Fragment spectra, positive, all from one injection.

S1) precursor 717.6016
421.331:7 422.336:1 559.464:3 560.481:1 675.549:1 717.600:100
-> Tentative composition C43H82NaO6+. This scan alone may not settle the call. Confidence 0.69. Observed at 596 s.
Fragment ions: 717.600: precursor; 421.331: C26H45O4+

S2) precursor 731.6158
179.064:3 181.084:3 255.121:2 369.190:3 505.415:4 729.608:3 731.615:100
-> Tentative composition C44H84NaO6+. This scan alone may not settle the call. Observed at 600 s.

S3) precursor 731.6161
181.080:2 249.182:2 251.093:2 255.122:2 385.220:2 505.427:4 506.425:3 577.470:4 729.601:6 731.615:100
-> Tentative composition C44H84NaO6+. This scan alone may not settle the call. Observed at 602 s.

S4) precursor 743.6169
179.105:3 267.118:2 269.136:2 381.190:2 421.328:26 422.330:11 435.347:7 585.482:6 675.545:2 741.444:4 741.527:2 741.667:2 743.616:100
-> Tentative composition C45H84NaO6+. Observed at 608 s.
Fragment ions: 743.616: precursor; 435.347: C27H47O4+; 421.328: C24H46NaO4+; 269.136: C12H22NaO5+; 179.105: C9H16NaO2+

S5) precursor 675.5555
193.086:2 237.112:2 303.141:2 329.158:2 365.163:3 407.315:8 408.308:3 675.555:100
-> Tentative composition C40H76NaO6+. This scan alone may not settle the call. Confidence 0.82. Observed at 610 s.
Fragment ions: 675.555: precursor; 237.112: C13H17O4+; 193.086: C11H13O3+

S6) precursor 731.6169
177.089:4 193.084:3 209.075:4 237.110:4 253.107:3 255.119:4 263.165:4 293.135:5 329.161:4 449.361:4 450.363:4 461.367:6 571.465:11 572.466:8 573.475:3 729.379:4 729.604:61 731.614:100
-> Tentative composition C44H84NaO6+. Observed at 613 s.

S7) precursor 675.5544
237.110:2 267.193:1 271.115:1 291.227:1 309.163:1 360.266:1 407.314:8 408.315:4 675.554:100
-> Tentative composition C40H76NaO6+. This scan alone may not settle the call. Confidence 0.80. Observed at 616 s.
Fragment ions: 675.554: precursor; 407.314: C23H44NaO4+; 360.266: C23H36O3+•; 271.115: C11H20NaO6+; 267.193: C14H28NaO3+; 237.110: C11H18NaO4+

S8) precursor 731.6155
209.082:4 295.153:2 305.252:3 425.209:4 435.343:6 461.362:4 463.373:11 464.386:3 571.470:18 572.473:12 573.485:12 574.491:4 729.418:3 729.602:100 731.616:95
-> Tentative composition C44H84NaO6+. This scan alone may not settle the call. Observed at 617 s.

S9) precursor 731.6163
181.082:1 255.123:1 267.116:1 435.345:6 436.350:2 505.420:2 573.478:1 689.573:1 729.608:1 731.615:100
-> Tentative composition C44H84NaO6+. Observed at 628 s.

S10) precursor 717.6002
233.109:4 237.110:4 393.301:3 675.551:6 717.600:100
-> Tentative composition C43H82NaO6+. This scan alone may not settle the call. Observed at 632 s.

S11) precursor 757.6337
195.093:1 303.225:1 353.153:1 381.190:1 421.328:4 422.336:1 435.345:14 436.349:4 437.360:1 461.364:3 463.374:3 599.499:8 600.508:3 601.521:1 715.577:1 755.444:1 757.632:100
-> Tentative composition C46H86NaO6+. Observed at 639 s.
Fragment ions: 757.632: precursor; 599.499: C37H68NaO4+ loss of C9H18O2; 463.374: C27H52NaO4+; 437.360: C25H50NaO4+; 435.345: C25H48NaO4+; 421.328: C24H46NaO4+

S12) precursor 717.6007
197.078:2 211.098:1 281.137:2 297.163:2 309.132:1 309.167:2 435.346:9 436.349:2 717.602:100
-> Tentative composition C43H82NaO6+. Confidence 0.73. Observed at 640 s.
Fragment ions: 717.602: precursor; 309.167: C15H26NaO5+; 197.078: C8H14NaO4+

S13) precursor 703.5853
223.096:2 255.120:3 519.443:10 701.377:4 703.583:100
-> Tentative composition C42H80NaO6+. This scan alone may not settle the call. Observed at 641 s.

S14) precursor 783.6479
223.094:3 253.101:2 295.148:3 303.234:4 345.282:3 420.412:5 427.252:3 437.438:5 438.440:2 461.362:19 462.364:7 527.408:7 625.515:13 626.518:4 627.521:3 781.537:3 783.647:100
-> Tentative composition C50H87O6+. This scan alone may not settle the call. Observed at 649 s.

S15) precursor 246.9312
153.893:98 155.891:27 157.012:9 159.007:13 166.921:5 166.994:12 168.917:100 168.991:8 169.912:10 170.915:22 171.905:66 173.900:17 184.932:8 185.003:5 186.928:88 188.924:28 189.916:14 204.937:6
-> Likely inorganic or metal-containing ion. Confidence 0.80. Observed at 699 s.

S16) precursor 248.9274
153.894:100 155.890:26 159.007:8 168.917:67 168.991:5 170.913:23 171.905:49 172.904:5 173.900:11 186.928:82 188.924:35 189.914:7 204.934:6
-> Likely inorganic or metal-containing ion. Confidence 0.80. Observed at 699 s.

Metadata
Acquired on: maXis
Preparation in this study: Chemically synthesized acyl ester mixtures; LC-MS/MS on Bruker maXis HD Q-ToF, Kinetex polar C18 column, water/acetonitrile with 0.1% formic acid gradient, positive mode.
Run type: standard
Method: LC-MS/MS, maXis Q-ToF, positive mode
Material: synthetic acyl ester mixture with fatty acid C9:0
Dataset: Synthetic mixtures of acyl esters
Accession: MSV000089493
